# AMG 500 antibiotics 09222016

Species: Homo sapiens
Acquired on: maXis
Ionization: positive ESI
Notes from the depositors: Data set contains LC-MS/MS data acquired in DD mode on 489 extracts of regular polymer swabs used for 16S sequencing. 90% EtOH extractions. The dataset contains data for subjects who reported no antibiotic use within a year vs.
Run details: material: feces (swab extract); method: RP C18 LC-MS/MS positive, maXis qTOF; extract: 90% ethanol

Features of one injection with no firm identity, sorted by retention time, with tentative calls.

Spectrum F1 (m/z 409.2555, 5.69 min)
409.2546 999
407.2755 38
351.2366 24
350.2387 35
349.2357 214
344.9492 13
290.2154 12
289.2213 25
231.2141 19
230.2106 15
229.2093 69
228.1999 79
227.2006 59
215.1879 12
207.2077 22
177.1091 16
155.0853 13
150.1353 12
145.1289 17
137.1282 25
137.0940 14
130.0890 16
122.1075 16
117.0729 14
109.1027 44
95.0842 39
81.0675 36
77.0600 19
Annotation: Tentative composition C21H38NaO6+.

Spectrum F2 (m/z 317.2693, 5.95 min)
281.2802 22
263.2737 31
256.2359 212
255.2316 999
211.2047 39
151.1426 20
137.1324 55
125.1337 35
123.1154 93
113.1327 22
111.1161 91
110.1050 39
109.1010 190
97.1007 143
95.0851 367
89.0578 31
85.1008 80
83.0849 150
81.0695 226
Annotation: [M+H]+ of C18H36O4; probably 2-(2-hydroxyethoxy)ethyl tetradecanoate, CCCCCCCCCCCCCC(=O)OCCOCCO or a near isomer. Likely class: Fatty Acyls.
Chance of each structure for C18H36O4 [M+H]+: 2-(2-hydroxyethoxy)ethyl tetradecanoate, CCCCCCCCCCCCCC(=O)OCCOCCO 72%; none of these 28%
Fragment ions: 255.2316 = C16H31O2+ (C2H6O2 lost); 137.1324 = C10H17+ (C8H20O4 lost); 123.1154 = C9H15+ (C9H22O4 lost); 111.1161 = C8H15+; 109.1010 = C8H13+; 97.1007 = C7H13+; 95.0851 = C7H11+; 85.1008 = C6H13+; 83.0849 = C6H11+; 81.0695 = C6H9+

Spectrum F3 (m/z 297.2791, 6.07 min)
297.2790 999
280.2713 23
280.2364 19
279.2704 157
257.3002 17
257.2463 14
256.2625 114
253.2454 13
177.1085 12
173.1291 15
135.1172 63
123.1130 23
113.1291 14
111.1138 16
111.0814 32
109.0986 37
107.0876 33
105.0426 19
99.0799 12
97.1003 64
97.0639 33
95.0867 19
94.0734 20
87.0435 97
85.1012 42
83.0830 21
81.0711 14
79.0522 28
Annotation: Tentative composition C19H37O2+. This scan alone may not settle the call.

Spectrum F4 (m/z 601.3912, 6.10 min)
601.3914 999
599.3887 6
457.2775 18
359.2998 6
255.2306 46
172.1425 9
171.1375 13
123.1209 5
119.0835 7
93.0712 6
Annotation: C30H58NaO10+; most likely C30H58O10 as [M+Na]+. No structure assigned. This scan alone may not settle the call.
Chance of each structure for C30H58O10 [M+Na]+: CCCCCCCC(=O)OCCOCCOCCOCCOCCOCCOCCOC(=O)CCCCCCC 26%; CCCCC(CC)C(=O)OCCOCCOCCOCCOCCOCCOCCOC(=O)C(CC)CCCC 11%; CCCCCCCC(=O)OCCOCCOCCOCCOCCOCCOCCOC(=O)C(CC)CCCC 10%; none of these 53%
Fragment ions: 255.2306 = C16H31O2+; 171.1375 = C10H19O2+

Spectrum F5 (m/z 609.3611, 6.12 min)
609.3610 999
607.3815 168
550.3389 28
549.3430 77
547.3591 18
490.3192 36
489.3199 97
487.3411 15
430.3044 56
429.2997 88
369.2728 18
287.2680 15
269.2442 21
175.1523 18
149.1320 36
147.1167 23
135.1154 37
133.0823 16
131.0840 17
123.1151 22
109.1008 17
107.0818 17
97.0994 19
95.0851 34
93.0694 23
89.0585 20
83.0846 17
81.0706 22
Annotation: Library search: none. Formula: undetermined. Small ions: 149.1320 C11H17+, 147.1167 C11H15+, 135.1154 C10H15+, 131.0840 C10H11+, 109.1008 C8H13+, 95.0851 C7H11+, 93.0694 C7H9+, 89.0585 C4H9O2+, 83.0846 C6H11+.

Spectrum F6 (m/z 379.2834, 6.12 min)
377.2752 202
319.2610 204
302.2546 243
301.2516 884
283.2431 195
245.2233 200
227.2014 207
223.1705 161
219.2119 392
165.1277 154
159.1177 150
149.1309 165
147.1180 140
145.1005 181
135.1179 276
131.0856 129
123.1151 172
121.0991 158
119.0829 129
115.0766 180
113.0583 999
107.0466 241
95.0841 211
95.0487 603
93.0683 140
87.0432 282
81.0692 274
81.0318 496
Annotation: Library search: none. Formula: undetermined. Losses from the precursor: C2H4O2 to 319.2610. Small ions: 149.1309 C11H17+, 145.1005 C11H13+, 131.0856 C10H11+, 95.0487 C6H7O+, 87.0432 C4H7O2+, 81.0692 C6H9+.

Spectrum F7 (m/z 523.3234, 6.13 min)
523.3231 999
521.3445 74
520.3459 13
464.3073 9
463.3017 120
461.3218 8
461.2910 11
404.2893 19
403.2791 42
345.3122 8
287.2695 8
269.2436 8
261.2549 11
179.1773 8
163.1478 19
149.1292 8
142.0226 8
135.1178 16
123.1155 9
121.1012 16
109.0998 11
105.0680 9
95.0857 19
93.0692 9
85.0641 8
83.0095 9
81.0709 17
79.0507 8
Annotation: Tentative composition C27H48NaO8+. This scan alone may not settle the call.
Chance of each structure for C27H48O8 [M+Na]+: 2,3-diacetyloxypropyl 12-acetyloxyoctadecanoate, CCCCCCC(CCCCCCCCCCC(=O)OCC(COC(C)=O)OC(C)=O)OC(C)=O 28%; none of these 72%
Fragment ions: 523.3231 = C27H48NaO8+ (precursor); 461.3218 = C26H46NaO5+ (CH2O3 lost); 403.2791 = C23H40NaO4+ (C4H8O4 lost); 163.1478 = C12H19+; 123.1155 = C9H15+; 121.1012 = C9H13+; 109.0998 = C8H13+; 95.0857 = C7H11+; 93.0692 = C7H9+; 85.0641 = C5H9O+; 83.0095 = C2H4NaO2+

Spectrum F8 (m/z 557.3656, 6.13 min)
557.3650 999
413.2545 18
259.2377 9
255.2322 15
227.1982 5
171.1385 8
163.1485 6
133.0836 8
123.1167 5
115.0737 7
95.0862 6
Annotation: Ion formula C28H54NaO9+; adduct and structure open. This scan alone may not settle the call.

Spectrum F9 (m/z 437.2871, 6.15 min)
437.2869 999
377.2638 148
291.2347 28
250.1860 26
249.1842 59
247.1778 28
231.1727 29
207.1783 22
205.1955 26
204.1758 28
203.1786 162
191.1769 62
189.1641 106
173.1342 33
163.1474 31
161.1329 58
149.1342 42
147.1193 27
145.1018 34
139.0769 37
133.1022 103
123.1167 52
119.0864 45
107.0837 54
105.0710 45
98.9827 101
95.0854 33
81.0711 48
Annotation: Tentative composition C23H42NaO6+.

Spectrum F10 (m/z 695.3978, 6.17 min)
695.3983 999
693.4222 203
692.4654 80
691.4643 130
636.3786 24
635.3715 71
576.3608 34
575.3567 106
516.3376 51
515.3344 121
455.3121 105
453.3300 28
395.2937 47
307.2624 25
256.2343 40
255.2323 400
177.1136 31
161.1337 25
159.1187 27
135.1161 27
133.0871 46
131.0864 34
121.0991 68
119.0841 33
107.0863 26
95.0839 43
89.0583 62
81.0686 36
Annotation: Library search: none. Formula: undetermined. Losses from the precursor: C2H4O2 to 635.3715, C6H12O6 to 515.3344. Small ions: 135.1161 C10H15+, 119.0841 C9H11+, 81.0686 C6H9+.

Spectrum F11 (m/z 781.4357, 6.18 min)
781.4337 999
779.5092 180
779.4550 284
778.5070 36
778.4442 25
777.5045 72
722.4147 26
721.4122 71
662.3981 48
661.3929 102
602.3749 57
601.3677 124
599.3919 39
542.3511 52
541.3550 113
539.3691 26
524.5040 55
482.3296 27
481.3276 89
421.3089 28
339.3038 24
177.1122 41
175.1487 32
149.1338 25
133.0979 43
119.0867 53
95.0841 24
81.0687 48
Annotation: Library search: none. Formula: undetermined. Losses from the precursor: C2H4O2 to 721.4122, C6H12O6 to 601.3677. Small ions: 81.0687 C6H9+.

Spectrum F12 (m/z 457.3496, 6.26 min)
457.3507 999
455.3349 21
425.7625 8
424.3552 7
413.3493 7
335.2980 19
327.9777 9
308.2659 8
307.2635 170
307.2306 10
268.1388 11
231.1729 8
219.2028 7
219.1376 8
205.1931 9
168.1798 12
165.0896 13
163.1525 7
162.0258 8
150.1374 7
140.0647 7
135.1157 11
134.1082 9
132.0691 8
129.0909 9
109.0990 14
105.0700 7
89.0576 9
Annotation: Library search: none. Formula: undetermined. Small ions: 135.1157 C10H15+, 129.0909 C7H13O2+.

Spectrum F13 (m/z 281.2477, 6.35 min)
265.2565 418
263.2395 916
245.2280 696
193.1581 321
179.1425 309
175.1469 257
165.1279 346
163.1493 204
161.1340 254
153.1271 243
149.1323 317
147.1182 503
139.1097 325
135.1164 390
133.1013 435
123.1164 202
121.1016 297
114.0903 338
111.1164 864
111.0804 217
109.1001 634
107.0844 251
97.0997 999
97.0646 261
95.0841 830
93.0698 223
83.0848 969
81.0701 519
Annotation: C18H33O2+; most likely C18H32O2 as [M+H]+. No structure assigned. Likely class: Fatty Acyls.
Fragment ions: 193.1581 = C13H21O+ (C5H12O lost); 179.1425 = C12H19O+ (C6H14O lost); 153.1271 = C10H17O+ (C8H16O lost); 149.1323 = C11H17+ (C7H16O2 lost); 135.1164 = C10H15+ (C8H18O2 lost); 133.1013 = C10H13+ (C8H20O2 lost); 123.1164 = C9H15+ (C9H18O2 lost); 111.1164 = C8H15+ (C10H18O2 lost); 111.0804 = C7H11O+ (C11H22O lost); 109.1001 = C8H13+ (C10H20O2 lost); 107.0844 = C8H11+ (C10H22O2 lost); 97.0997 = C7H13+ (C11H20O2 lost); 97.0646 = C6H9O+ (C12H24O lost); 95.0841 = C7H11+ (C11H22O2 lost); 93.0698 = C7H9+ (C11H24O2 lost); 83.0848 = C6H11+ (C12H22O2 lost); 81.0701 = C6H9+

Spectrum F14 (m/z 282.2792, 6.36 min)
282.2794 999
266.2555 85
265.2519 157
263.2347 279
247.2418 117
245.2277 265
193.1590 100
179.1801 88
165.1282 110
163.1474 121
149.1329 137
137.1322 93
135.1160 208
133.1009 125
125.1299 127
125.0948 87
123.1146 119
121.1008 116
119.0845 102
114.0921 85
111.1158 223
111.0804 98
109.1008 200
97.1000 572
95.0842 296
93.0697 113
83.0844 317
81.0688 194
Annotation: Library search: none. Formula candidates: C18H36NO+, score 0.78. The first would be C18H35NO as [M+H]+. Under C18H36NO+: assigned ions: 265.2519 C18H33O+, 247.2418 C18H31+, 137.1322 C10H17+, 135.1160 C10H15+, 133.1009 C10H13+, 125.0948 C8H13O+, 121.1008 C9H13+, 119.0845 C9H11+, 111.1158 C8H15+, 111.0804 C7H11O+, 109.1008 C8H13+, 97.1000 C7H13+, 95.0842 C7H11+, 93.0697 C7H9+, 83.0844 C6H11+, 81.0688 C6H9+. Losses from the precursor: NH3 to 265.2519, H2O + NH3 to 247.2418.

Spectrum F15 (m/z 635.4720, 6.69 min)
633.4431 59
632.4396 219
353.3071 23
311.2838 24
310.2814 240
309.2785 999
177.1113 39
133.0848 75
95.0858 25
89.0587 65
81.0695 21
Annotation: Tentatively CCCCCCCCCCCC(=O)OCCOCCOCCOCCOCCOCCOCCOC(=O)CCCCCCC or a related isomer (C34H66O10, [M+H]+). This scan alone may not settle the call.
Chance of each structure for C34H66O10 [M+H]+: CCCCCCCCCCCC(=O)OCCOCCOCCOCCOCCOCCOCCOC(=O)CCCCCCC 63%; none of these 37%
Fragment ions: 309.2785 = C20H37O2+

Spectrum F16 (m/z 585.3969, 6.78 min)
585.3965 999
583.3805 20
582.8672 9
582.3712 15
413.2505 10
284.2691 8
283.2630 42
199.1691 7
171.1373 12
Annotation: Tentatively CCCCCCCCCCCCCCCCCC(=O)OCCOCCOCCOCCOCCOCC(=O)O or a related isomer (C30H58O9, [M+Na]+). This scan alone may not settle the call.
Chance of each structure for C30H58O9 [M+Na]+: CCCCCCCCCCCCCCCCCC(=O)OCCOCCOCCOCCOCCOCC(=O)O 68%; none of these 32%
Fragment ions: 585.3965 = C30H58NaO9+ (precursor); 413.2505 = C20H38NaO7+ (C10H20O2 lost); 283.2630 = C18H35O2+; 199.1691 = C12H23O2+; 171.1373 = C10H19O2+

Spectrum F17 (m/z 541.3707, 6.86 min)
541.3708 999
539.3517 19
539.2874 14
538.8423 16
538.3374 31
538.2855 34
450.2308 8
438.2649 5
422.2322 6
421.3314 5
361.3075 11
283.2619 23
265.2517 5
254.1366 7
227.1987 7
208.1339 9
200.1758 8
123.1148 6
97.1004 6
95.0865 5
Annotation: Ion formula C28H54NaO8+; adduct and structure open. This scan alone may not settle the call.

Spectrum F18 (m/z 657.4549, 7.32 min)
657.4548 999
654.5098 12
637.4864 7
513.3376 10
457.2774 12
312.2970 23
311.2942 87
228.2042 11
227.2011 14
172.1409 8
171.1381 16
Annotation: Tentatively CCCCCCCCCCCCCCCCCC(=O)OCCOCCOCCOCCOCCOCCOCCOC(C)=O or a related isomer (C34H66O10, [M+Na]+). Likely class: Fatty Acyls. This scan alone may not settle the call.
Chance of each structure for C34H66O10 [M+Na]+: CCCCCCCCCCCCCCCCCC(=O)OCCOCCOCCOCCOCCOCCOCCOC(C)=O 62%; none of these 38%
Fragment ions: 657.4548 = C34H66NaO10+ (precursor); 513.3376 = C26H50NaO8+ (C8H16O2 lost); 311.2942 = C20H39O2+

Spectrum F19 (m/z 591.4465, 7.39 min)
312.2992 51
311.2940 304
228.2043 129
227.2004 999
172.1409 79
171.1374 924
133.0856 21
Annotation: [M+H]+ of C32H62O9; probably CCCCCCCCCCCC(=O)OCCOCCOCCOCCOCCOCCOC(=O)CCCCCCC or a near isomer.
Chance of each structure for C32H62O9 [M+H]+: CCCCCCCCCCCC(=O)OCCOCCOCCOCCOCCOCCOC(=O)CCCCCCC 72%; CCCCCCCCCCCC(=O)OCCOCCOCCOCCOCCOCCOC(=O)C(CC)CCCC 3%; none of these 25%
Fragment ions: 311.2940 = C20H39O2+; 227.2004 = C14H27O2+; 171.1374 = C10H19O2+
